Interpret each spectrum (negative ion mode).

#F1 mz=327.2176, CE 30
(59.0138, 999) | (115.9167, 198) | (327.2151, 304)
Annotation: Ion formula C18H31O5-; adduct and structure open. A better scan would help confirm this. Estimated probability 0.91. The spectrum may be mixed. It comes off at 58 s.
Peak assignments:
59.0138 = C2H3O2-
327.2151 = C18H31O5- (precursor)

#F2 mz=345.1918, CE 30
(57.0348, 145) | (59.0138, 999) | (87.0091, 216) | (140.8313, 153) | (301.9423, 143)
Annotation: Best ion formula, uncertain: C17H29O7-. Estimated probability 0.72. The spectrum may be mixed. It comes off at 58 s.
Peak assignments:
57.0348 = C3H5O-
59.0138 = C2H3O2-
87.0091 = C3H3O3-

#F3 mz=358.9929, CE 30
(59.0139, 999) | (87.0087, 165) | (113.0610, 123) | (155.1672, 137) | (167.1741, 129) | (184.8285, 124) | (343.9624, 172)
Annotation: Tentative formulas, best first: C9H13O11P2- (score 0.09, explains 54%). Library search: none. It comes off at 58 s.

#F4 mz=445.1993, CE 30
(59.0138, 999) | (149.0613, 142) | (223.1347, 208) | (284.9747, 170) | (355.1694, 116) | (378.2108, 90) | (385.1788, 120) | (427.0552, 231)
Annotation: Formula: undetermined. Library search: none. The spectrum may be mixed. It comes off at 58 s.

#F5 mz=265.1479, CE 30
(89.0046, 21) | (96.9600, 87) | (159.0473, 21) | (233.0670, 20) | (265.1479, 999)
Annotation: Best ion formula, uncertain: C12H25O4S-. Likely class: Organic sulfuric acids and derivatives. Estimated probability 0.68. It comes off at 59 s.
Peak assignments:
96.9600 = HO4S-
265.1479 = C12H25O4S- (precursor)
Candidates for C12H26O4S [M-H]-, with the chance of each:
Dodecyl sulfate, CCCCCCCCCCCCOS(=O)(=O)O, p=26%
not listed, p=74%

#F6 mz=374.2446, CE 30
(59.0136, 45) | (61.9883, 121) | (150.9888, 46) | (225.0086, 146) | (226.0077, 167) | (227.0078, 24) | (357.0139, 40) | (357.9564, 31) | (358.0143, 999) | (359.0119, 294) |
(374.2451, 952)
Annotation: Probably not a sample metabolite as such: magnesium adduct ion, MgC17H38N2O3S-. Estimated probability 0.55. The spectrum may be mixed. It comes off at 59 s.

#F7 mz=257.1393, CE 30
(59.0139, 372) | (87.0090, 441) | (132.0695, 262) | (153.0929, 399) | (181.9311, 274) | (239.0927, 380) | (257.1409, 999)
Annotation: Best ion formula, uncertain: C13H21O5-. Estimated probability 0.77. The spectrum may be mixed. It comes off at 59 s.
Peak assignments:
59.0139 = C2H3O2-
87.0090 = C3H3O3-
153.0929 = C9H13O2-
257.1409 = C13H21O5- (precursor)

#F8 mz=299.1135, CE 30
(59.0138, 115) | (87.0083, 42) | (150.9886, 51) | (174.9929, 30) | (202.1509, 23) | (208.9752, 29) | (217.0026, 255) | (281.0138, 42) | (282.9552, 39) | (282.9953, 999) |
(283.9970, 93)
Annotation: Best ion formula, uncertain: C14H19O7-. Another ion of the same compound would help confirm this. The spectrum may be mixed. It comes off at 59 s.

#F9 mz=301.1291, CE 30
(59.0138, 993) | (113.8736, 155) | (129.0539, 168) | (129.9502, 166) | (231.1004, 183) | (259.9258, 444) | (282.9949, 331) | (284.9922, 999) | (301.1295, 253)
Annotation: Best ion formula, uncertain: C14H21O7-. A better scan would help confirm this. The spectrum may be mixed. It comes off at 59 s.

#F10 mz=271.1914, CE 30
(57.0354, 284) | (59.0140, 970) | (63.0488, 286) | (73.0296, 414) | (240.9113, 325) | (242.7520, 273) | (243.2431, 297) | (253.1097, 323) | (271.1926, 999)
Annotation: Best ion formula, uncertain: C15H27O4-. Estimated probability 0.80. The spectrum may be mixed. It comes off at 59 s.
Peak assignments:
57.0354 = C3H5O-
59.0140 = C2H3O2-
73.0296 = C3H5O2-
271.1926 = C15H27O4- (precursor)

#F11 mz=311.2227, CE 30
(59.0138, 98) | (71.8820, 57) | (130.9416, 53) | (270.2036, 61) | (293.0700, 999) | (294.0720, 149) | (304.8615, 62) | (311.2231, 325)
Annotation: Best ion formula, uncertain: C18H31O4-. Another ion of the same compound would help confirm this. Much of the strong signal is not assigned to this ion. The spectrum may be mixed. It comes off at 59 s.

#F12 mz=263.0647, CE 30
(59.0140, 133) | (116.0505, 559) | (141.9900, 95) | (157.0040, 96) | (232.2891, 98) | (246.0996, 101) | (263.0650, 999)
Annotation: Formula: undetermined. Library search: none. It comes off at 59 s.

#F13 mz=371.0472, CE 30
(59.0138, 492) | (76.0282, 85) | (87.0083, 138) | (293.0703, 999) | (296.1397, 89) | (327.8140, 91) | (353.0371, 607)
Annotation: Mass differences fit H2O to 353.0371. Tentative formulas, best first: C15H16ClN2O5S- (score 0.61, explains 84%). The first would be C15H17ClN2O5S as [M-H]-. Assuming C15H16ClN2O5S-: fragment formulas: 353.0371 C15H14ClN2O4S-, 293.0703 C14H14ClN2O3-, 87.0083 C3H3O3-, 59.0138 C2H3O2-. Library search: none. The spectrum may be mixed. It comes off at 59 s.

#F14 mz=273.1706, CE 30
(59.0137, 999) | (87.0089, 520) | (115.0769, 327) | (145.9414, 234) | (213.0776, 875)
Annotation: C14H25O5-; most likely C13H24O3 as [M+HCOO]-. No structure assigned. Estimated probability 0.78. The spectrum may be mixed. It comes off at 59 s.
Peak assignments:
59.0137 = C2H3O2-
87.0089 = C3H3O3-
115.0769 = C6H11O2-

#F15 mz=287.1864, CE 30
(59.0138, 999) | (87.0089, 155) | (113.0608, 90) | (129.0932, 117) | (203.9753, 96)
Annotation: Ion formula C15H27O5-; adduct and structure open. A better scan would help confirm this. Estimated probability 0.97. The spectrum may be mixed. It comes off at 60 s.
Peak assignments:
59.0138 = C2H3O2-
87.0089 = C3H3O3-
113.0608 = C6H9O2-

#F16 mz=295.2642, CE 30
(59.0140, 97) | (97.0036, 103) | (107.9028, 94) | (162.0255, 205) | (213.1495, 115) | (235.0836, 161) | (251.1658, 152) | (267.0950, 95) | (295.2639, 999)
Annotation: Best ion formula, uncertain: C19H35O2-. A better scan would help confirm this. The spectrum may be mixed. It comes off at 60 s.

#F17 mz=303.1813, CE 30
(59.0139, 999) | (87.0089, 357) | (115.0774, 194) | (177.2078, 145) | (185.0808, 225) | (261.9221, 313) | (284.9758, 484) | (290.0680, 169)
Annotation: Ion formula C15H27O6-; adduct and structure open. A better scan would help confirm this. Estimated probability 0.92. The spectrum may be mixed. It comes off at 60 s.
Peak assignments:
59.0139 = C2H3O2-
87.0089 = C3H3O3-
115.0774 = C6H11O2-

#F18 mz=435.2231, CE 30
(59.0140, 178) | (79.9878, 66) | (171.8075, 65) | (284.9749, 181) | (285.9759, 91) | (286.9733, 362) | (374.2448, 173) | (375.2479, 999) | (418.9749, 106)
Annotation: Best ion formula, uncertain: C20H35O10-. Another ion of the same compound would help confirm this. Much of the strong signal is not assigned to this ion. The spectrum may be mixed. It comes off at 60 s.

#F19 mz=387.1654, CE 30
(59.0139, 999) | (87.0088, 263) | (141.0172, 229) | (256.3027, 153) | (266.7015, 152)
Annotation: Best ion formula, uncertain: C18H27O9-. Estimated probability 0.76. The spectrum may be mixed. It comes off at 60 s.
Peak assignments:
59.0139 = C2H3O2-
87.0088 = C3H3O3-

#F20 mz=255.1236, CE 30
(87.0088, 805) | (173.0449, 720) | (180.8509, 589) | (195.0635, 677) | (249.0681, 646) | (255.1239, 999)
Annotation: Best ion formula, uncertain: C13H19O5-. The spectrum may be mixed. It comes off at 60 s.

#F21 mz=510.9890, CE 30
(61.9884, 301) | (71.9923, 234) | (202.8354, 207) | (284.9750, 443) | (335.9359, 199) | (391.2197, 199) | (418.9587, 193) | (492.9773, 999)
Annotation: Reads as inorganic or metal-containing ion. Estimated probability 0.80. It comes off at 60 s.

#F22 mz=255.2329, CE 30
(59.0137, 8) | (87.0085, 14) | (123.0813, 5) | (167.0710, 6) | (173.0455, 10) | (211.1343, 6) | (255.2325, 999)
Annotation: C16H31O2-; most likely C16H32O2 as [M-H]-. No structure assigned. It comes off at 60 s.

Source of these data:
Organism or sample type: Caenorhabditis elegans
Mass spectrometer: Thermo Orbitrap ID-X Tribrid
Study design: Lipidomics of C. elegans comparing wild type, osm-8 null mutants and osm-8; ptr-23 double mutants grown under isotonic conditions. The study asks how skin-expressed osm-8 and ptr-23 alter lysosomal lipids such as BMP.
Sample: medium: NGM plates with OP50, 51 mM NaCl; genotype: wild type; method: negative mode lipidomics, C18; material: whole worms (day 1 adults); time: day 1 adult
Study: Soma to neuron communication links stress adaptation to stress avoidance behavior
